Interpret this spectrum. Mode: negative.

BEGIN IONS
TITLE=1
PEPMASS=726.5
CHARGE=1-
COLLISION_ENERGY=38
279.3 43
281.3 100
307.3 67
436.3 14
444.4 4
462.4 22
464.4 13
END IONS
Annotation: Tentative composition C41H77NO7P-. The call may need more than this one scan. tR 20.7 min.

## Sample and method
Species: Homo sapiens
Instrument: Thermo LTQ XL
Study design: Lipidomics of phospholipids co-purified with the human LAT1-4F2hc amino acid transporter complex expressed in HEK cells. Untreated complex is compared with a progressively delipidated complex to tell which lipids bind most tightly.
Method: reversed phase C18, LC-MS/MS, Thermo LTQ XL
Genotype: wild type
Material: LAT1-4F2hc complex purified from HEK cells
Treatment: untreated
Sample: chromatography: Reversed phase; Thermo Acclaim PepMap 100 C18 (150 x 0.007 mm, 3um, 100A)
Project: LAT1-4F2hc Lipidomics
